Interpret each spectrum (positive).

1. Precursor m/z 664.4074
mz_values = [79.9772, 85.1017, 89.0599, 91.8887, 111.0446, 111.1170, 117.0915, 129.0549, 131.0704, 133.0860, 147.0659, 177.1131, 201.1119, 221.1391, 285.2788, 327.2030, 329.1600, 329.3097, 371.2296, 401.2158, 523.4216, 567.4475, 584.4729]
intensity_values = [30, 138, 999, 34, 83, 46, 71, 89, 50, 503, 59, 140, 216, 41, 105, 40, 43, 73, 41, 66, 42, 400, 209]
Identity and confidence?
By mass alone: 133.0860 C6H13O3+, 131.0704 C6H11O3+, 117.0915 C6H13O2+, 111.0446 C6H7O2+, 89.0599 C4H9O2+, 85.1017 C6H13+. Possible markers: 133.0860 (polyethylene glycol unit), 89.0599 (polyethylene glycol unit). Eluted at 5.5 min.

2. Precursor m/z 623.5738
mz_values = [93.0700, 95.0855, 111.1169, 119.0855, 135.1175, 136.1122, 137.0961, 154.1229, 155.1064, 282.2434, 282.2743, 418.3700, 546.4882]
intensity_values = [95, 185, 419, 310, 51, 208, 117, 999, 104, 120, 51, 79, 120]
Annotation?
Formula candidates: C38H75N2O4+ (87% of fragment height). The first would be C38H74N2O4 as [M+H]+. Assuming C38H75N2O4+: fragments: 546.4882 C35H64NO3+, 282.2434 C17H32NO2+, 155.1064 C9H15O2+, 154.1229 C9H16NO+, 137.0961 C9H13O+, 136.1122 C9H14N+, 135.1175 C10H15+, 119.0855 C9H11+, 111.1169 C8H15+, 95.0855 C7H11+, 93.0700 C7H9+. Eluted at 6.2 min.

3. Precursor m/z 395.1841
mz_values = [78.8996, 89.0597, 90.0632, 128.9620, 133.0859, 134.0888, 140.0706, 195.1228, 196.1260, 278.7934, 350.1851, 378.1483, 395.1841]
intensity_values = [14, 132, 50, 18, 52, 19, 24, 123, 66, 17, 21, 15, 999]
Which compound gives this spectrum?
By mass alone: 140.0706 C7H10NO2+, 133.0859 C6H13O3+, 89.0597 C4H9O2+. Possible markers: 133.0859 (polyethylene glycol unit), 89.0597 (polyethylene glycol unit). Eluted at 6.5 min.

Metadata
MS platform: Q Exactive
Study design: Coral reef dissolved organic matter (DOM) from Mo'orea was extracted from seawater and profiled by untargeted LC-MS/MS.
Method: Q Exactive LC-MS/MS, PPL extract
Run type: blank
Title: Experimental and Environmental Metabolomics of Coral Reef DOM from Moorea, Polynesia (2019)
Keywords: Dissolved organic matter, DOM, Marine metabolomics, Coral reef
